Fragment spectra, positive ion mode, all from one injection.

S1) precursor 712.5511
'158.0810' '9.48' C7H12NO3+
'161.1333' '5.91' C12H17+
'201.1615' '6.08'
'211.1493' '8.73'
'215.1794' '8.83' C16H23+
'321.2586' '13.07' C24H33+
'339.2694' '32.96' C24H35O+
'340.2722' '8.97'
'414.3008' '100.00' C26H40NO3+
'415.3052' '20.06'
Identity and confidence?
[M+H]+ of C44H73NO6; a weak lead is CCCCCC=CCC=CCCCCCCCC(=O)OC1CCC2(C)C(CCC3C2CC(O)C2(C)C(C(C)CCC(=O)NCC(=O)O)CCC32)C1 or something close to it. Likely class: Steroids and steroid derivatives. RT = 8.9 min.
Possible structures for C44H73NO6 [M+H]+ (probability): CCCCCC=CCC=CCCCCCCCC(=O)OC1CCC2(C)C(CCC3C2CC(O)C2(C)C(C(C)CCC(=O)NCC(=O)O)CCC32)C1, p=58%; something else, p=42%

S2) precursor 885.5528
'547.2350' '79.39' C33H31N4O4+
'548.2388' '25.46'
'549.2394' '4.29'
'579.2591' '10.14' C34H35N4O5+
'606.2486' '23.11' C35H34N4O6+•
'607.2551' '100.00' C35H35N4O6+
'608.2581' '38.23'
'609.2617' '10.07'
'858.5586' '3.78'
'885.5502' '56.25' C55H73N4O6+ (precursor)
What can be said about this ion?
Likely formula C55H72N4O6 ([M+H]+, ion C55H73N4O6+). Likely class: Tetrapyrroles and derivatives. RT = 9.0 min.
Possible structures for C55H72N4O6 [M+H]+ (probability): C=CC1=C(C)C2=NC1=CC1=NC(=C(CC)C1=CO)C=c1[nH]c3c(c1C)C(=O)C(C(=O)OC)C=3C1=NC(=C2)C(C)C1CCC(=O)OCC=C(C)CCCC(C)CCCC(C)CCCC(C)C, p=30%; C=CC1=C(C)C2=NC1=CC1=NC(=CC3=NC4=C(C5=NC(=C2)C(C)C5CCC(=O)OCC=C(C)CCCC(C)CCCC(C)CCCC(C)C)C(O)(C(=O)OC)C(=O)C4=C3C)C(CC)=C1C, p=7%; C=CC1=C2C=C3N=C(C=c4[nH]c5c(c4C)C(=O)C(C(=O)OC)C=5C4=NC(=CC(=N2)C1=CO)C(C)C4CCC(=O)OCC=C(C)CCCC(C)CCCC(C)CCCC(C)C)C(CC)=C3C, p=4%; something else, p=59%

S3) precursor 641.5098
'106.0519' '14.26' C6H6N2+•
'145.0606' '41.14' C5H9N2O3+
'163.0713' '9.84' C5H11N2O4+
'237.2222' '100.00' C16H29O+
'238.2252' '26.78'
'266.2491' '50.00'
'294.2425' '56.64' C18H32NO2+
'312.2529' '25.56' C18H34NO3+
'381.2761' '23.66' C21H37N2O4+
'399.2872' '24.29'
What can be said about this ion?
Likely formula C36H68N2O7 ([M+H]+, ion C36H69N2O7+). Likely class: Carboxylic acids and derivatives. RT = 9.0 min.
Possible structures for C36H68N2O7 [M+H]+ (probability): Topostin D (D640), CCCCCCCCCCCCCC(CC(=O)NCC(=O)NC(CO)C(=O)O)OC(=O)CCCCCCCCCCCC(C)C, p=21%; CC(C)CCCCCCCCCCCC(=O)OC(CCCCCCCCCCC(C)C)CC(=O)NCC(=O)NC(CO)C(=O)O, p=20%; NAGlySer 15:0/16:0, CCCCCCCCCCCCCCC(=O)OC(CCCCCCCC)CCCCCCC(=O)NCC(=O)NC(CO)C(=O)O, p=13%; something else, p=46%

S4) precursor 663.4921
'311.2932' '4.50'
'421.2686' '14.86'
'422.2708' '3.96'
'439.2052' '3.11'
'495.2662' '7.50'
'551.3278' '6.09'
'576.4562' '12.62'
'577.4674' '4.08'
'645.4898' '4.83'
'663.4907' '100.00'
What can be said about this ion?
[M+Na]+ of C36H68N2O7; a weak lead is Topostin D (D640), CCCCCCCCCCCCCC(CC(=O)NCC(=O)NC(CO)C(=O)O)OC(=O)CCCCCCCCCCCC(C)C or something close to it. RT = 9.1 min

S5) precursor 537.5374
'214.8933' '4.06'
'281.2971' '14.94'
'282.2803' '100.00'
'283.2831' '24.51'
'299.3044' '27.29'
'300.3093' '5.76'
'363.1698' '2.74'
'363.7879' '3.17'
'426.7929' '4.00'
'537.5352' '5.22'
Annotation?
Best ion formula, uncertain: C34H69N2O2+. A better scan would help confirm this. RT = 9.1 min

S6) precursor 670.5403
'158.0816' '22.81' C7H12NO3+
'201.1632' '12.37' C15H21+
'215.1799' '16.36' C16H23+
'229.1969' '9.37'
'321.2564' '13.45'
'339.2687' '30.42' C24H35O+
'340.2743' '11.56'
'414.2999' '100.00' C26H40NO3+
'415.3043' '33.62'
'667.5447' '13.22'
Identity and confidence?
[M+H-H2O]+ of C42H73NO6; a weak lead is CCCCCCCCCCCCCCCC(=O)OC1CCC2(C)C(CCC3C2CC(O)C2(C)C(C(C)CCC(=O)NCC(=O)O)CCC32)C1 or something close to it. RT = 9.1 min.
Possible structures for C42H73NO6 [M+H-H2O]+ (probability): CCCCCCCCCCCCCCCC(=O)OC1CCC2(C)C(CCC3C2CC(O)C2(C)C(C(C)CCC(=O)NCC(=O)O)CCC32)C1, p=54%; something else, p=46%

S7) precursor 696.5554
'179.0018' '13.15'
'193.0186' '16.97'
'201.1647' '17.82' C15H21+
'211.0264' '29.25'
'215.1800' '15.80' C16H23+
'227.0225' '20.23'
'243.2127' '12.48'
'339.2681' '29.69' C24H35O+
'414.3002' '100.00' C26H40NO3+
'415.3041' '42.16'
Which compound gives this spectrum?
Best ion formula, uncertain: C44H74NO5+. RT = 9.2 min

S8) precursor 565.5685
'280.2628' '11.61' C18H34NO+
'281.2937' '21.19'
'282.2801' '100.00' C18H36NO+
'283.2842' '11.51'
'299.3051' '18.74' C18H39N2O+
'308.2970' '12.56'
'309.3247' '14.92'
'310.3105' '76.61' C20H40NO+
'311.3131' '19.89'
'327.3391' '31.30'
What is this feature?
[M+H]+ of C36H72N2O2; probably N-[2-(hexadecanoylamino)ethyl]octadecanamide, CCCCCCCCCCCCCCCCCC(=O)NCCNC(=O)CCCCCCCCCCCCCCC or a near isomer. Likely class: Fatty Acyls. A better scan would help confirm this. RT = 9.2 min.
Possible structures for C36H72N2O2 [M+H]+ (probability): N-[2-(hexadecanoylamino)ethyl]octadecanamide, CCCCCCCCCCCCCCCCCC(=O)NCCNC(=O)CCCCCCCCCCCCCCC, p=71%; something else, p=29%

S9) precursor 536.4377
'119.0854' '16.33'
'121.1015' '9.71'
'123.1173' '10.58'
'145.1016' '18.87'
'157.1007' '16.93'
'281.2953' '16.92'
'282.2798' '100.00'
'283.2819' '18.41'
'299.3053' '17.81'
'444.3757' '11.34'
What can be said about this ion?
Low-mass fragments fit 145.1016 C11H13+, 123.1173 C9H15+, 121.1015 C9H13+, 119.0854 C9H11+. RT = 9.3 min

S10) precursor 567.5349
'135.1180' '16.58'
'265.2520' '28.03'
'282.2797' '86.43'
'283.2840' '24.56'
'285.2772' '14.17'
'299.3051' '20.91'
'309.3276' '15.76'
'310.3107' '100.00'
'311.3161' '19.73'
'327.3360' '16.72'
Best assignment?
Best ion formula, uncertain: C36H71O4+. Some main peaks are unassigned, so the spectrum may be mixed. RT = 9.3 min

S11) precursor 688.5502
'215.1808' '12.02'
'229.1590' '10.23' C16H21O+
'243.1768' '7.45'
'252.1594' '7.61' C14H22NO3+
'304.1888' '6.84'
'321.2584' '17.93' C24H33+
'339.2672' '37.48'
'340.2690' '9.77'
'414.3007' '100.00' C26H40NO3+
'415.3035' '30.93'
Best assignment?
[M+H]+ of C42H73NO6; a weak lead is CCCCCCCCCCCCCCCC(=O)OC1CCC2(C)C(CCC3C2CC(O)C2(C)C(C(C)CCC(=O)NCC(=O)O)CCC32)C1 or something close to it. Likely class: Steroids and steroid derivatives. RT = 9.4 min.
Possible structures for C42H73NO6 [M+H]+ (probability): CCCCCCCCCCCCCCCC(=O)OC1CCC2(C)C(CCC3C2CC(O)C2(C)C(C(C)CCC(=O)NCC(=O)O)CCC32)C1, p=43%; something else, p=57%

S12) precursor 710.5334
'212.1270' '4.60'
'215.1792' '7.39' C16H23+
'217.1558' '5.04' C13H22NaO+
'243.1739' '4.51' C17H23O+
'318.2054' '5.53' C19H28NO3+
'321.2593' '6.72'
'339.2680' '18.44' C24H35O+
'414.3000' '62.89' C26H40NO3+
'415.2988' '7.21'
'710.5339' '100.00' C42H73NNaO6+ (precursor)
Which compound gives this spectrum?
Likely formula C42H73NO6 ([M+Na]+, ion C42H73NNaO6+). Likely class: Steroids and steroid derivatives. Another ion of the same compound would help confirm this. RT = 9.4 min

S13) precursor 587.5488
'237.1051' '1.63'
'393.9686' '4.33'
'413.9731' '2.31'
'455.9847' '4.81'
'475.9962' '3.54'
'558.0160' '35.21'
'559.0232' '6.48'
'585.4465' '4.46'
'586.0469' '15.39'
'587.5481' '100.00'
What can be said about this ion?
Ion formula C36H72N2NaO2+; adduct and structure open. Another ion of the same compound would help confirm this. RT = 9.8 min

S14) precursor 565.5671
'281.2959' '17.29' C18H37N2+
'282.2798' '100.00' C18H36NO+
'283.2828' '22.22'
'299.3061' '21.62' C18H39N2O+
'300.3099' '4.90'
'309.3268' '18.74' C20H41N2+
'310.3112' '100.00' C20H40NO+
'311.3145' '23.36'
'327.3372' '23.27' C20H43N2O+
'565.5650' '7.94' C36H73N2O2+ (precursor)
Annotation?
[M+H]+ of C36H72N2O2; probably N-[2-(hexadecanoylamino)ethyl]octadecanamide, CCCCCCCCCCCCCCCCCC(=O)NCCNC(=O)CCCCCCCCCCCCCCC or a near isomer. Likely class: Fatty Acyls. RT = 9.8 min.
Possible structures for C36H72N2O2 [M+H]+ (probability): N-[2-(hexadecanoylamino)ethyl]octadecanamide, CCCCCCCCCCCCCCCCCC(=O)NCCNC(=O)CCCCCCCCCCCCCCC, p=73%; something else, p=27%

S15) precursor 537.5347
'280.2646' '16.22'
'281.2948' '17.27' C18H37N2+
'282.2796' '100.00' C18H36NO+
'283.2840' '24.58'
'297.2888' '5.26'
'299.3060' '21.73' C18H39N2O+
'300.3089' '5.23'
'318.7911' '5.11'
'363.7888' '5.57'
'453.7872' '5.26'
Best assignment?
[M+H]+ of C34H68N2O2; a weak lead is N-[2-(hexadecanoylamino)ethyl]hexadecanamide, CCCCCCCCCCCCCCCC(=O)NCCNC(=O)CCCCCCCCCCCCCCC or something close to it. Likely class: Fatty Acyls. RT = 9.9 min.
Possible structures for C34H68N2O2 [M+H]+ (probability): N-[2-(hexadecanoylamino)ethyl]hexadecanamide, CCCCCCCCCCCCCCCC(=O)NCCNC(=O)CCCCCCCCCCCCCCC, p=63%; something else, p=37%

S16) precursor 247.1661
'83.0606' '6.84' C4H7N2+
'107.0595' '6.76' C6H7N2+
'124.0866' '100.00' C6H10N3+
'125.0887' '4.15'
'136.0597' '4.44'
'148.0865' '14.67' C8H10N3+ loss of C4H9N3
'165.1131' '12.45' C8H13N4+ loss of C4H6N2
'189.1132' '2.72'
'230.8923' '3.65'
Which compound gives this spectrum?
Best ion formula, uncertain: C12H19N6+. RT = 10.0 min
